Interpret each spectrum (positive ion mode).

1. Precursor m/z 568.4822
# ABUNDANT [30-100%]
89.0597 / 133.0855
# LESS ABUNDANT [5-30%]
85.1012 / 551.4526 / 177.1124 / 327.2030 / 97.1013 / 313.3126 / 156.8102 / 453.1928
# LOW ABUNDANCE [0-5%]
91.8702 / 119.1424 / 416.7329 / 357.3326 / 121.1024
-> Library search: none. Formula: undetermined. Fragments with one fitting formula: 97.1013 C7H13+, 89.0597 C4H9O2+, 85.1012 C6H13+. Commonly read as 89.0597 (polyethylene glycol unit), though other structures fit. Elutes at 483 s.

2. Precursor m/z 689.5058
# ABUNDANT [30-100%]
689.5071 [C38H70N2NaO7+ precursor]
# LESS ABUNDANT [5-30%]
602.4749 / 435.2822 [C22H40N2NaO5+] / 128.0316 [C3H7NNaO3+] / 671.4903
# LOW ABUNDANCE [0-5%]
159.8366 / 305.1551 [C21H21O2+] / 122.9902 / 489.8368 / 95.0117 / 75.9821
-> Ion formula probably C38H70N2NaO7+. Elutes at 636 s.
Ranked candidates for C38H70N2O7 [M+Na]+: COC(=O)C(CO)NC(=O)CNC(=O)CC(CCCCCCCCCCCC(C)C)OC(=O)CCC=CCCCCCCCC(C)C 0.12; other 0.88

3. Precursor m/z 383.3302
# ABUNDANT [30-100%]
121.0647 [C8H9O+]
# LESS ABUNDANT [5-30%]
147.0805 [C10H11O+] / 161.0958 [C11H13O+] / 95.0856 [C7H11+] / 109.1010 [C8H13+] / 111.1167 [C8H15+] / 383.3299 [C27H43O+ precursor] / 97.1012 [C7H13+] / 123.1167 [C9H15+] / 83.0858 [C6H11+]
# LOW ABUNDANCE [0-5%]
135.0805 [C9H11O+] / 81.0699 [C6H9+] / 175.1120 [C12H15O+] / 137.1326 / 93.0697 / 326.9633 / 258.8893 / 362.1143 / 135.1174 / 95.0490 / 133.0646
-> C27H43O+; most likely C27H42O as [M+H]+. No structure assigned. Likely class: Steroids and steroid derivatives. This scan alone may not settle the call. Elutes at 610 s.
Ranked candidates for C27H42O [M+H]+: CC(C)CC=CC(C)C1CCC2C3CCC4=CC(=O)CCC4(C)C3CCC12C 0.30; CCC(C)C=CC(C)C1CCC2C3CCC4=CC(=O)CCC4(C)C3CCC12C 0.17; other 0.53

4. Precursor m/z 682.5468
# ABUNDANT [30-100%]
89.0597 / 133.0858
# LESS ABUNDANT [5-30%]
97.1012 [C7H13+] / 83.0858 [C6H11+] / 177.1120 / 111.1167 [C8H15+] / 87.0440 [C4H7O2+] / 95.0856 [C7H11+] / 109.1010 [C8H13+] / 81.0702 [C6H9+] / 665.5237 / 117.0912 [C6H13O2+]
# LOW ABUNDANCE [0-5%]
123.1162 [C9H15+] / 541.4334 / 339.3244 [C22H43O2+] / 85.1016 [C6H13+] / 514.7259 / 209.0710 / 427.0120 / 468.1001
-> Tentatively CCCCCCCCC=CCCCCCCCCOCCOCCOCCOCCOCCOCCOCCOCCOCCO or a related isomer (C36H72O10, [M+NH4]+). Elutes at 487 s.
Ranked candidates for C36H72O10 [M+NH4]+: CCCCCCCCC=CCCCCCCCCOCCOCCOCCOCCOCCOCCOCCOCCOCCO 0.60; other 0.40

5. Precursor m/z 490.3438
# ABUNDANT [30-100%]
361.1926 [C21H30O3P+] / 417.2547 [C25H38O3P+] / 305.1300 [C17H22O3P+]
# LESS ABUNDANT [5-30%]
473.3173 [C29H46O3P+] / 249.0679 [C13H14O3P+]
# LOW ABUNDANCE [0-5%]
417.3111 / 113.9978 / 281.8087 / 85.9966 / 85.8633 / 168.0496 / 125.9363
-> Ion formula probably C29H49NO3P+. Elutes at 545 s.
Ranked candidates for C29H45O3P [M+NH4]+: bis(2,4-ditert-butylphenyl) methyl phosphite, COP(Oc1ccc(C(C)(C)C)cc1C(C)(C)C)Oc1ccc(C(C)(C)C)cc1C(C)(C)C 0.30; CC(C)(C)c1ccc(OP(C)(=O)Oc2ccc(C(C)(C)C)cc2C(C)(C)C)c(C(C)(C)C)c1 0.11; other 0.59

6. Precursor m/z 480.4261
# ABUNDANT [30-100%]
89.0597 / 133.0859
# LESS ABUNDANT [5-30%]
85.1012 [C6H13+] / 463.3978 [C26H55O6+] / 239.1476 [C10H23O6+] / 177.1123 / 97.1010 [C7H13+] / 99.1168 [C7H15+]
# LOW ABUNDANCE [0-5%]
111.1167 [C8H15+] / 237.8264 / 313.3115 / 440.0570 / 75.8848 / 135.9201
-> Tentatively 2-[2-[2-[2-(2-hexadecoxyethoxy)ethoxy]ethoxy]ethoxy]ethanol, CCCCCCCCCCCCCCCCOCCOCCOCCOCCOCCO or a related isomer (C26H54O6, [M+NH4]+). Elutes at 489 s.
Ranked candidates for C26H54O6 [M+NH4]+: 2-[2-[2-[2-(2-hexadecoxyethoxy)ethoxy]ethoxy]ethoxy]ethanol, CCCCCCCCCCCCCCCCOCCOCCOCCOCCOCCO 0.69; other 0.31

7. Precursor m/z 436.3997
# ABUNDANT [30-100%]
89.0597 / 133.0859 / 419.3724 [C24H51O5+] / 195.1225 [C8H19O5+]
# LESS ABUNDANT [5-30%]
85.1012 [C6H13+] / 177.1120 / 107.0701 [C4H11O3+]
# LOW ABUNDANCE [0-5%]
151.0957 [C6H15O4+] / 164.8458 / 83.0858 / 286.6915 / 111.1164 / 97.1006 / 354.8554 / 143.1199 / 91.0707
-> [M+NH4]+ of C24H50O5; probably 2-[2-[2-(2-hexadecoxyethoxy)ethoxy]ethoxy]ethanol, CCCCCCCCCCCCCCCCOCCOCCOCCOCCO or a near isomer. Elutes at 492 s.
Ranked candidates for C24H50O5 [M+NH4]+: 2-[2-[2-(2-hexadecoxyethoxy)ethoxy]ethoxy]ethanol, CCCCCCCCCCCCCCCCOCCOCCOCCOCCO 0.73; other 0.27

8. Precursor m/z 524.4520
# ABUNDANT [30-100%]
89.0597 / 133.0857
# LESS ABUNDANT [5-30%]
177.1119 / 283.1749 [C12H27O7+] / 85.1012 [C6H13+] / 507.4247 [C28H59O7+] / 97.1008 [C7H13+]
# LOW ABUNDANCE [0-5%]
249.9587 / 451.8380 / 366.2281 / 87.0442 [C4H7O2+] / 81.0782 / 126.9112
-> Tentatively CCCCCCCCCCCCCCCCOCCOCCOCCOCCOCCOCCO or a related isomer (C28H58O7, [M+NH4]+). Elutes at 486 s.
Ranked candidates for C28H58O7 [M+NH4]+: CCCCCCCCCCCCCCCCOCCOCCOCCOCCOCCOCCO 0.55; other 0.45

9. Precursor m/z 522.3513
# ABUNDANT [30-100%]
184.0733 / 104.1069 [C5H14NO+]
# LESS ABUNDANT [5-30%]
240.2323 [C15H30NO+] / 86.0965 [C5H12N+] / 124.9999 / 504.3452 [C24H52NNaO6P+]
# LOW ABUNDANCE [0-5%]
236.1494 / 339.2893 / 442.4142 / 81.0699 / 148.0614 / 116.0866
-> Ion formula probably C24H54NNaO7P+. This ion alone may not settle the call. Elutes at 299 s.

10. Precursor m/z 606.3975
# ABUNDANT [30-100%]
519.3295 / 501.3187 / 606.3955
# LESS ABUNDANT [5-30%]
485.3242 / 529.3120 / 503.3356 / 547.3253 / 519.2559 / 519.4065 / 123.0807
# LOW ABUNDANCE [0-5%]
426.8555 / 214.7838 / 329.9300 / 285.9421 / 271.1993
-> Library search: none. Tentative formulas, best first: C32H57NNaO8+ (73% of fragment height). Fragments with one fitting formula: 123.0807 C8H11O+. Elutes at 268 s.

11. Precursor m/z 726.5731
# ABUNDANT [30-100%]
89.0598 / 133.0859
# LESS ABUNDANT [5-30%]
97.1012 [C7H13+] / 83.0856 [C6H11+] / 177.1119 / 81.0701 [C6H9+] / 111.1169 [C8H15+] / 87.0441 [C4H7O2+] / 95.0856 [C7H11+] / 109.1009 [C8H13+] / 117.0911 [C6H13O2+] / 85.1013 [C6H13+] / 424.2978 / 424.7308 / 190.2112
-> Tentatively CCCCCCCCC=CCCCCCCCCOCCOCCOCCOCCOCCOCCOCCOCCOCCOCCO or a related isomer (C38H76O11, [M+NH4]+). Elutes at 483 s.
Ranked candidates for C38H76O11 [M+NH4]+: CCCCCCCCC=CCCCCCCCCOCCOCCOCCOCCOCCOCCOCCOCCOCCOCCO 0.60; other 0.40

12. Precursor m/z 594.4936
# ABUNDANT [30-100%]
89.0597 / 133.0858 / 97.1011 [C7H13+]
# LESS ABUNDANT [5-30%]
83.0855 [C6H11+] / 177.1118 / 111.1165 [C8H15+] / 95.0856 [C7H11+] / 81.0699 [C6H9+] / 577.4631 / 327.2013 [C14H31O8+] / 85.1014 [C6H13+] / 221.1380 / 380.7662 / 87.0443 [C4H7O2+] / 109.1013 [C8H13+]
# LOW ABUNDANCE [0-5%]
585.1763 / 125.1320 [C9H17+] / 525.9437 / 185.8395
-> Tentatively CCCCCCCCC=CCCCCCCCCOCCOCCOCCOCCOCCOCCOCCO or a related isomer (C32H64O8, [M+NH4]+). Likely class: Organooxygen compounds. Elutes at 493 s.
Ranked candidates for C32H64O8 [M+NH4]+: CCCCCCCCC=CCCCCCCCCOCCOCCOCCOCCOCCOCCOCCO 0.56; other 0.44

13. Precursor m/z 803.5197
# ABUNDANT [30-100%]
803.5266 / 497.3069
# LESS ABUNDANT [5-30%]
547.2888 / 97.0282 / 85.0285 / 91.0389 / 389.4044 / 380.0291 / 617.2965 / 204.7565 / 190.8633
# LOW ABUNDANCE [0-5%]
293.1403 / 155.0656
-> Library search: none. Formula: undetermined. Fragments with one fitting formula: 91.0389 C3H7O3+, 85.0285 C4H5O2+. Elutes at 595 s.

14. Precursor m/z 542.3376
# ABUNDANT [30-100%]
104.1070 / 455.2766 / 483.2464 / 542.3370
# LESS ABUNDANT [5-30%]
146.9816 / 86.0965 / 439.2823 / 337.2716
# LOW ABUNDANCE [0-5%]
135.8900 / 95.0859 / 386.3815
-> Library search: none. Formula: undetermined. Fragments with one fitting formula: 104.1070 C5H14NO+, 86.0965 C5H12N+. Commonly read as 104.1070 (choline), though other structures fit. Elutes at 282 s.

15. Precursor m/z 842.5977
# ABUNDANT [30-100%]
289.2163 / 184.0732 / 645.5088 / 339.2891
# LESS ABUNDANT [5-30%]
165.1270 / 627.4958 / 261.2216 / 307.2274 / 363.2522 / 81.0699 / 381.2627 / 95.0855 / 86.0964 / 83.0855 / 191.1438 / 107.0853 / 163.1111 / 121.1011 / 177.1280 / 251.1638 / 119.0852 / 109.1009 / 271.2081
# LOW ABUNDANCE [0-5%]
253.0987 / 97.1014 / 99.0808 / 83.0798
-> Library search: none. Formula: undetermined. Fragments with one fitting formula: 121.1011 C9H13+, 119.0852 C9H11+, 109.1009 C8H13+, 107.0853 C8H11+, 95.0855 C7H11+, 86.0964 C5H12N+, 83.0855 C6H11+, 81.0699 C6H9+. Elutes at 551 s.

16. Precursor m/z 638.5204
# ABUNDANT [30-100%]
89.0597 / 133.0857
# LESS ABUNDANT [5-30%]
97.1011 [C7H13+] / 83.0856 [C6H11+] / 177.1120 / 111.1169 [C8H15+] / 95.0852 [C7H11+] / 109.1010 [C8H13+] / 81.0699 [C6H9+]
# LOW ABUNDANCE [0-5%]
125.1321 [C9H17+] / 85.1017 / 275.8561 / 382.3857
-> Tentatively CCCCCCCCC=CCCCCCCCCOCCOCCOCCOCCOCCOCCOCCOCCO or a related isomer (C34H68O9, [M+NH4]+). Elutes at 489 s.
Ranked candidates for C34H68O9 [M+NH4]+: CCCCCCCCC=CCCCCCCCCOCCOCCOCCOCCOCCOCCOCCOCCO 0.51; CCCCCCCCC=CCCCCCCCCC(O)COCCOCCOCCOCCOCCOCCOCCO 0.06; other 0.43

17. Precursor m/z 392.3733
# ABUNDANT [30-100%]
89.0597 / 151.0963 [C6H15O4+] / 133.0857
# LESS ABUNDANT [5-30%]
85.1013 [C6H13+] / 375.3472 [C22H47O4+] / 98.9840 / 149.0231
# LOW ABUNDANCE [0-5%]
247.8782 / 375.3018 / 143.1430 / 138.1396
-> [M+NH4]+ of C22H46O4; probably 2-[2-(2-hexadecoxyethoxy)ethoxy]ethanol, CCCCCCCCCCCCCCCCOCCOCCOCCO or a near isomer. Elutes at 495 s.
Ranked candidates for C22H46O4 [M+NH4]+: 2-[2-(2-hexadecoxyethoxy)ethoxy]ethanol, CCCCCCCCCCCCCCCCOCCOCCOCCO 0.70; other 0.30

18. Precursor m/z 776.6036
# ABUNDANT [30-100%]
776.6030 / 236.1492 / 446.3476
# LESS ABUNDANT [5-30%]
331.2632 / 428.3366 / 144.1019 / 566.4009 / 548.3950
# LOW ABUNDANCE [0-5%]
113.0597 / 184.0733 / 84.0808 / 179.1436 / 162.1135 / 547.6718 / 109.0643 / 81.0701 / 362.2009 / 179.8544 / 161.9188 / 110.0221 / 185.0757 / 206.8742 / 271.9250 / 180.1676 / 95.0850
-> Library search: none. Formula: undetermined. Fragments with one fitting formula: 144.1019 C7H14NO2+, 84.0808 C5H10N+. Elutes at 563 s.

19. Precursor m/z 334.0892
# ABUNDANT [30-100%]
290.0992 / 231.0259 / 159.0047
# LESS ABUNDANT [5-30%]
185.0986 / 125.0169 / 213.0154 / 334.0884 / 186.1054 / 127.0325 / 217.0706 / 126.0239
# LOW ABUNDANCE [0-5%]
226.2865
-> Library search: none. Tentative formulas, best first: C12H20N3O4S2+ (96% of fragment height). Losses from the precursor: CO2 to 290.0992. Elutes at 274 s.

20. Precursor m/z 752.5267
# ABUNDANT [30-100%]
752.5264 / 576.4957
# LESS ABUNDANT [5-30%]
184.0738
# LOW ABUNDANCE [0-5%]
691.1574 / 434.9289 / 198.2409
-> Ion formula probably C42H75NO8P+. This scan alone may not settle the call. Elutes at 535 s.

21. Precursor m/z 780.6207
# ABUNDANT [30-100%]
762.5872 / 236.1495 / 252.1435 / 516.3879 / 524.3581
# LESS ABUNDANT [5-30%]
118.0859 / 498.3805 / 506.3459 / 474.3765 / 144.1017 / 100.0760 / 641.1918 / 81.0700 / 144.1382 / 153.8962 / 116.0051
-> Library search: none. Formula: undetermined. Fragments with one fitting formula: 118.0859 C5H12NO2+, 100.0760 C5H10NO+, 81.0700 C6H9+. Elutes at 542 s.

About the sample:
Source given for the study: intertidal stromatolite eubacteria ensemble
Acquired on: Q Exactive
Preparation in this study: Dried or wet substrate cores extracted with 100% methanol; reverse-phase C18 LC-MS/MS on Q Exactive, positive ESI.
Core depth: bottom
Material: stromatolite substrate core
Time: day 1
Extract: methanol (100%)
Setting: Lower of pool
Method: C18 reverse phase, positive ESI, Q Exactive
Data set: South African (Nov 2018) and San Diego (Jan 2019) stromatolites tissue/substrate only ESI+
